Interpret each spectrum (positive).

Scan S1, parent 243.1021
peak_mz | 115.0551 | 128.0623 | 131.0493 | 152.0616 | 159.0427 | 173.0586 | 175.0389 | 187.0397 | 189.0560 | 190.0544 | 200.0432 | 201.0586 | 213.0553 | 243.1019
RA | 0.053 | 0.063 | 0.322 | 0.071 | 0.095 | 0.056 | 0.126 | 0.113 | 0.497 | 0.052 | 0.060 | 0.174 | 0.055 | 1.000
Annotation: Ion formula C15H15O3+; adduct and structure open. A better scan would help confirm this. RT 592 s.

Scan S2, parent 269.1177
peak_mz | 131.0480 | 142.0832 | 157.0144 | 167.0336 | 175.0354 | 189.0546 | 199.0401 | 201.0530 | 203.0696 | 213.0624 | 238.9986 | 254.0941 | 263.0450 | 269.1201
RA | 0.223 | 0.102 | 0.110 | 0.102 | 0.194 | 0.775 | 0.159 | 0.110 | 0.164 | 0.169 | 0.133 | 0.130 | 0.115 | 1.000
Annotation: Formula candidates: C17H17O3+ 0.17. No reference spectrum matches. RT 592 s.

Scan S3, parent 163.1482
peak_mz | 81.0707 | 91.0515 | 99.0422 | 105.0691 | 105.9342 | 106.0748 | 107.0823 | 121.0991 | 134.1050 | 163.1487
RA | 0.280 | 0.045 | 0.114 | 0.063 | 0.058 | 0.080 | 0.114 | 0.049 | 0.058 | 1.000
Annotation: Ion formula C12H19+; adduct and structure open. RT 592 s.

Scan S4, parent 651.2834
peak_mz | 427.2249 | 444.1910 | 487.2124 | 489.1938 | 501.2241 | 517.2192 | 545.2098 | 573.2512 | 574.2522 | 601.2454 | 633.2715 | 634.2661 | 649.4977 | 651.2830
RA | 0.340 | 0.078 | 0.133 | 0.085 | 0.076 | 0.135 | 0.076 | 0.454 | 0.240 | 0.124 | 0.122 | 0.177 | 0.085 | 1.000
ann | - | C22H33ClO7+• | C30H31O6+ | C29H30ClN2O3+ | - | - | C33H34ClO5+ | C34H38ClN2O4+ | - | C35H38ClN2O5+ | C36H42ClN2O6+ | - | - | C36H44ClN2O7+ precursor
Annotation: Tentative composition C36H44ClN2O7+. RT 593 s.
Structure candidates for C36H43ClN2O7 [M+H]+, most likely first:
- COC(=O)C1(CC(=O)O)CC(=O)N(C)CCC=CC(O)C2CCC2CN2CC3(CCCc4cc(Cl)ccc43)COc3ccc1cc32, p=0.21
- COC(=O)C1(O)CC(=O)N(C)CCC=CC(OC(C)=O)C2CCC2CN2CC3(CCCc4cc(Cl)ccc43)COc3ccc1cc32, p=0.06
- not listed, p=0.73

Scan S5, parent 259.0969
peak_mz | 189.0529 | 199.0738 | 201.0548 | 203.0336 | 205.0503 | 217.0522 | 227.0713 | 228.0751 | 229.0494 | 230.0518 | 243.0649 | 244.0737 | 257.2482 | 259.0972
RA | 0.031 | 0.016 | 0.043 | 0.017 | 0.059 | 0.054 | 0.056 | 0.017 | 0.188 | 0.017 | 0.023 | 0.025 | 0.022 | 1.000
ann | - | - | C12H9O3+ | C11H7O4+ | C11H9O4+ | - | - | - | C13H9O4+ | - | C14H11O4+ | C14H12O4+• | - | C15H15O4+ precursor
Annotation: Ion C15H15O4+, likely [M+H]+ of C15H14O4; structure open. Likely class: Coumarins and derivatives. RT 596 s.
Structure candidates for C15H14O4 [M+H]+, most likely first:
- Xanthoxyletin, COc1c2c(cc3oc(=O)ccc13)OC(C)(C)C=C2, p=0.24
- 5-Methoxyseselin, COc1cc2c(c3oc(=O)ccc13)C=CC(C)(C)O2, p=0.07
- not listed, p=0.69

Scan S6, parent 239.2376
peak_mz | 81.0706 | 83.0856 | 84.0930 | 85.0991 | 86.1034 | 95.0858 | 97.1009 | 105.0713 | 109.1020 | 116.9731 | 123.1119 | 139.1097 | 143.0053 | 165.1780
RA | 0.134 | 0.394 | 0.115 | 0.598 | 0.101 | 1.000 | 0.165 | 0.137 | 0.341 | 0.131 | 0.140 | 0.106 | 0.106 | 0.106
ann | C6H9+ | C6H11+ | - | - | - | C7H11+ | C7H13+ | - | C8H13+ | - | - | - | - | -
Annotation: Ion C16H31O+, likely [M+H-H2O]+ of C16H32O2; structure open. Likely class: Fatty Acyls. A better scan would help confirm this. RT 597 s.
Structure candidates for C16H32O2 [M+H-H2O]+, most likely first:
- Palmitic acid, CCCCCCCCCCCCCCCC(=O)O, p=0.42
- 2,3-dimethyltetradecanoic acid, CCCCCCCCCCCC(C)C(C)C(=O)O, p=0.03
- not listed, p=0.55

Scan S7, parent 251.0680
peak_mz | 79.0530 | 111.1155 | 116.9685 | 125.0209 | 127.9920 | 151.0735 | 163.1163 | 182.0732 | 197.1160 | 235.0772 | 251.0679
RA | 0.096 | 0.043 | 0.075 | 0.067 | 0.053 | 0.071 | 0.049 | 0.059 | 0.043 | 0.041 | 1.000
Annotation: Ion formula C14H12NaO3+; adduct and structure open. This ion alone may not settle the call. RT 598 s.

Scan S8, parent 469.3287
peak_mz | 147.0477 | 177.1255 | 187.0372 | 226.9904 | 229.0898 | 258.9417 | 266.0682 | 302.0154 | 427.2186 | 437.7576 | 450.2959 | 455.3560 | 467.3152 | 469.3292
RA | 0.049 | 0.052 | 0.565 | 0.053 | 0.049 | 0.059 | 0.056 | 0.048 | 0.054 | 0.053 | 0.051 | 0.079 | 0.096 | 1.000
ann | - | C10H18NaO+ | C9H8NaO3+ | - | - | - | - | - | - | - | - | - | - | C28H46NaO4+ precursor
Annotation: Tentative composition C28H46NaO4+. RT 598 s.

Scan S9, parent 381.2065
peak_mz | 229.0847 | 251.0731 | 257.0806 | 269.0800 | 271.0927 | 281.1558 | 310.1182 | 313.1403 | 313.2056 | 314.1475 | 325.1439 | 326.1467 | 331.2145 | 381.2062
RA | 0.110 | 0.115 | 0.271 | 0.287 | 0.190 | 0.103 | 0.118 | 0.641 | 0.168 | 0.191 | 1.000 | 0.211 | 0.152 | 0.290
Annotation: Ion formula C24H29O4+; adduct and structure open. A better scan would help confirm this. RT 599 s.

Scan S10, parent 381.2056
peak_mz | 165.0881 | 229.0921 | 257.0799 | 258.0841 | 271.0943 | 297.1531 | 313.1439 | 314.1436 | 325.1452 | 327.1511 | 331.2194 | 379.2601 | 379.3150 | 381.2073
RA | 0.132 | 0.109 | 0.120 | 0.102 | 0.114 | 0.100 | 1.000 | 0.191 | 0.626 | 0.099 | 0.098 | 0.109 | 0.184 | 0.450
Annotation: Tentative composition C24H29O4+. RT 600 s.

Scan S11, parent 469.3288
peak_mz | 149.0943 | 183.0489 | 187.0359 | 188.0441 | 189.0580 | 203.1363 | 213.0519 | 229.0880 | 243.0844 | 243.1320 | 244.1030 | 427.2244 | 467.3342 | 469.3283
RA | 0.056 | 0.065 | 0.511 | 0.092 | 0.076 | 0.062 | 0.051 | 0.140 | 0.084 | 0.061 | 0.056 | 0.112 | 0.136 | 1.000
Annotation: Tentative composition C28H46NaO4+. A better scan would help confirm this. RT 601 s.

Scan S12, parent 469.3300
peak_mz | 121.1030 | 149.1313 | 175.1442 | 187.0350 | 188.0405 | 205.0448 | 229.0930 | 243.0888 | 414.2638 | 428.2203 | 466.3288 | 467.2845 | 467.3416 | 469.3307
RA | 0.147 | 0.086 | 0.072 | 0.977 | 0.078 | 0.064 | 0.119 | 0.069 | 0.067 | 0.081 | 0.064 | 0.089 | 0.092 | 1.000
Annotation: Tentative composition C30H45O4+. A better scan would help confirm this. Much of the strong signal is not assigned to this ion. RT 602 s.

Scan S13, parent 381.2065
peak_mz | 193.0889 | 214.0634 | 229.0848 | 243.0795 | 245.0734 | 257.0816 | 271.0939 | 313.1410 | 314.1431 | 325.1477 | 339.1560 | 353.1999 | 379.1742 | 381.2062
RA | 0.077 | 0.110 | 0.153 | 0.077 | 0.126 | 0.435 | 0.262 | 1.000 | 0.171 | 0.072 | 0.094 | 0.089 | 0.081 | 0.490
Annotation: Ion formula C24H29O4+; adduct and structure open. A better scan would help confirm this. RT 602 s.

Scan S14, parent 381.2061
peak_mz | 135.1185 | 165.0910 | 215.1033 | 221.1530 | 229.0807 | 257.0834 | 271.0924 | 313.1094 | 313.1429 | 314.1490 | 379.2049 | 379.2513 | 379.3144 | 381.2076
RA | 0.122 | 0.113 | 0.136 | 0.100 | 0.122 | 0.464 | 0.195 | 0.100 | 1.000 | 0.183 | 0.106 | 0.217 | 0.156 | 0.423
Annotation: Tentative composition C24H29O4+. RT 603 s.

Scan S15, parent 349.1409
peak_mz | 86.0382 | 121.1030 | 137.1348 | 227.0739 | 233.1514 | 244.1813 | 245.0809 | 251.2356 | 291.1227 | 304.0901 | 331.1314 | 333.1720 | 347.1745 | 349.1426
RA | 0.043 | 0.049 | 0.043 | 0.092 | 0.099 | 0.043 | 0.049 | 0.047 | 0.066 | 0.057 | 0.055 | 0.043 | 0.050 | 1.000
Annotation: Ion formula C20H22NaO4+; adduct and structure open. This ion alone may not settle the call. RT 604 s.

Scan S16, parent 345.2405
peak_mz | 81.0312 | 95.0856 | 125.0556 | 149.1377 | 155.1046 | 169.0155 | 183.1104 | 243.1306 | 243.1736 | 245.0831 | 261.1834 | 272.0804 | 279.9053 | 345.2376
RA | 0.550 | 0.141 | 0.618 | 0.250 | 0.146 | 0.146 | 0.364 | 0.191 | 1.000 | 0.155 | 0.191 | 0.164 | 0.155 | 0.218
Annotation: Ion formula C20H34NaO3+; adduct and structure open. A better scan would help confirm this. Much of the strong signal is not assigned to this ion. RT 604 s.

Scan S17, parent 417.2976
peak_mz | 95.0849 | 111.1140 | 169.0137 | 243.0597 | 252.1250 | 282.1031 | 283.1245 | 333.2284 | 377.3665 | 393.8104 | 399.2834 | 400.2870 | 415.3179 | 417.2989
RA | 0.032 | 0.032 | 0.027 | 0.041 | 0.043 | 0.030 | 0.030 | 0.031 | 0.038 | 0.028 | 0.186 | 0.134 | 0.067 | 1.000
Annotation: Ion formula C24H42NaO4+; adduct and structure open. A better scan would help confirm this. RT 605 s.

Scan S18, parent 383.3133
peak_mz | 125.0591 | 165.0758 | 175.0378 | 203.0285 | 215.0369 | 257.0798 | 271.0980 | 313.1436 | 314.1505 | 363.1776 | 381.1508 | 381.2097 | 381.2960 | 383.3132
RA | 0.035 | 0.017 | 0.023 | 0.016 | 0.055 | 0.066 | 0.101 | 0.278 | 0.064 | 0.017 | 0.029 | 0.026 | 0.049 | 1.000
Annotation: By mass alone: 165.0758 C6H13O5+, 125.0591 C7H9O2+. Formula: undetermined. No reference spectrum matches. RT 606 s.

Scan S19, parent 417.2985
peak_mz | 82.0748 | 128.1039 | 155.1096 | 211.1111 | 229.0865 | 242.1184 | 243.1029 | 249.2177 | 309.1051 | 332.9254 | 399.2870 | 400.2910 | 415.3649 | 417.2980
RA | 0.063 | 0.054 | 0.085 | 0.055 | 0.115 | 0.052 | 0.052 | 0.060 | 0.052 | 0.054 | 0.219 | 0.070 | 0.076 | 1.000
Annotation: Tentative composition C24H42NaO4+. A better scan would help confirm this. RT 606 s.

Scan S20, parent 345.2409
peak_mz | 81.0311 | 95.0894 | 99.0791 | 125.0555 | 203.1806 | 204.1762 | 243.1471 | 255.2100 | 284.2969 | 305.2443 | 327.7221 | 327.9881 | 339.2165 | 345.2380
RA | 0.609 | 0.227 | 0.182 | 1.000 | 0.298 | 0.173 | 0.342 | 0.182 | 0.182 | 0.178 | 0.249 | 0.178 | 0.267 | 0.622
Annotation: Tentative composition C20H34NaO3+. A better scan would help confirm this. Much of the strong signal is not assigned to this ion. RT 609 s.

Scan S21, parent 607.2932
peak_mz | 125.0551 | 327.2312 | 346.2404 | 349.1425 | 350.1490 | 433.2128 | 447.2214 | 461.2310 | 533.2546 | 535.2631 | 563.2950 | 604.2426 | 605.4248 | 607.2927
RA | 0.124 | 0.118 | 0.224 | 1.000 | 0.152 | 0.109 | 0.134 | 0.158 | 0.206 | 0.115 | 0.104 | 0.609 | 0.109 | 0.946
ann | C2H9N2O4+ | C22H31O2+ | C24H30N2+• | C22H21O4+ | C20H20N3O3+ | C26H29N2O4+ | - | C29H33O5+ | C33H33N4O3+ | - | - | - | - | C36H39N4O5+ precursor
Annotation: Tentative composition C36H39N4O5+. A better scan would help confirm this. RT 611 s.

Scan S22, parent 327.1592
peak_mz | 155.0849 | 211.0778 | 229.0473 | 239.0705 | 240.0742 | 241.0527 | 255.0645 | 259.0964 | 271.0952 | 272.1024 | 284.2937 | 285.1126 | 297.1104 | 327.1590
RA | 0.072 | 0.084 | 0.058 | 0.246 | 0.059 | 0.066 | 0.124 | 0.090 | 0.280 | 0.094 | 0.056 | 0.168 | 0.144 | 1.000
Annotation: Ion formula C20H23O4+; adduct and structure open. A better scan would help confirm this. RT 611 s.

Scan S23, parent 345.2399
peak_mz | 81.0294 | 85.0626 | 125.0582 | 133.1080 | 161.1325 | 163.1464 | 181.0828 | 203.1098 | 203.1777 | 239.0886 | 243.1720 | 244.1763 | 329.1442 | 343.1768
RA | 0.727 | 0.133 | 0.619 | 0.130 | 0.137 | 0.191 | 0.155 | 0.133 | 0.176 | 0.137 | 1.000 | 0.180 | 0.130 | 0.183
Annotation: Tentative composition C20H34NaO3+. Much of the strong signal is not assigned to this ion. RT 615 s.

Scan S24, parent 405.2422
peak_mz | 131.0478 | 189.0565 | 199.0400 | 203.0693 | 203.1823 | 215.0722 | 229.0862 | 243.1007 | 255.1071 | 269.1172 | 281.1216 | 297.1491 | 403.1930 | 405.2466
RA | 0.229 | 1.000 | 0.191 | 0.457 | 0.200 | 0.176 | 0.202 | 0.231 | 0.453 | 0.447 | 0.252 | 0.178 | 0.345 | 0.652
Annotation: Formula: undetermined. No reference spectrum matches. RT 615 s.

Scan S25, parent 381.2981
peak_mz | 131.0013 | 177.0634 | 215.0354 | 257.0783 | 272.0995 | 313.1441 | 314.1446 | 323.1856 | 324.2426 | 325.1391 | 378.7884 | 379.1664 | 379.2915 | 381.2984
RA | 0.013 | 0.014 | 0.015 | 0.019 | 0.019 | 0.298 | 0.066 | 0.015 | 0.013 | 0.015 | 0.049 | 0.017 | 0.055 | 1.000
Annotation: Ion formula C21H42NaO4+; adduct and structure open. This ion alone may not settle the call. RT 616 s.

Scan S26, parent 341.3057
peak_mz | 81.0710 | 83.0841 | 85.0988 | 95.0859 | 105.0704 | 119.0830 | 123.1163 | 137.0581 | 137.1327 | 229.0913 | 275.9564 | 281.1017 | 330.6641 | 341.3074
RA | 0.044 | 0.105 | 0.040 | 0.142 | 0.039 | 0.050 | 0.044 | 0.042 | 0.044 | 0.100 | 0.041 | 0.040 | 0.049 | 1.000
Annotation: By mass alone: 137.1327 C10H17+, 123.1163 C9H15+, 95.0859 C7H11+. Formula: undetermined. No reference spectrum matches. RT 616 s.

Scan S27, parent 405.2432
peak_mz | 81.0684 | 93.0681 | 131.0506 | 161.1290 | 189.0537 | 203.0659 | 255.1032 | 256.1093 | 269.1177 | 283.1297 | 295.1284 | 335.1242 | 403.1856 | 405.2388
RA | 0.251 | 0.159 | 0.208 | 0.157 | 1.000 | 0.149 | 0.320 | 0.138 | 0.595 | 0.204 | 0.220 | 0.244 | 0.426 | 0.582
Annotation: Formula: undetermined. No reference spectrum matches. RT 616 s.

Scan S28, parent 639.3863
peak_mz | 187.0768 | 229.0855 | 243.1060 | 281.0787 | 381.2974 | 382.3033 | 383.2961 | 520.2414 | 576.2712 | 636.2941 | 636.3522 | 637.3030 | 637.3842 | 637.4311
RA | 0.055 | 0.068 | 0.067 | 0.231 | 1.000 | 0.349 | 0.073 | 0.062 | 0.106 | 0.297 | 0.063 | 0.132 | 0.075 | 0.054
ann | - | C14H13O3+ | - | C15H14NaO4+ | C21H42NaO4+ | - | - | - | - | - | - | - | - | -
Annotation: Tentative composition C36H56NaO8+. RT 617 s.

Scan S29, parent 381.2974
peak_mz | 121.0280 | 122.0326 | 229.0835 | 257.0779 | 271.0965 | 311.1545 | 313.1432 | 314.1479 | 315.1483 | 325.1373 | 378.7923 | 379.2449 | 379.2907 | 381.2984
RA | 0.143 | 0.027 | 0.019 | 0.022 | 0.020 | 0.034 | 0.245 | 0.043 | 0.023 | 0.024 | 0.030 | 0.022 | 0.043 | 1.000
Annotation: Ion formula C21H42NaO4+; adduct and structure open. This ion alone may not settle the call. RT 618 s.

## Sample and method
Organism or sample type: Citrus sinensis
Acquired on: maXis 4G
Preparation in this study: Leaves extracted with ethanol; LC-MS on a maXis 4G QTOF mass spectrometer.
Material: leaf
Extract: ethanol
Method: maXis 4G LC-MS
Dataset: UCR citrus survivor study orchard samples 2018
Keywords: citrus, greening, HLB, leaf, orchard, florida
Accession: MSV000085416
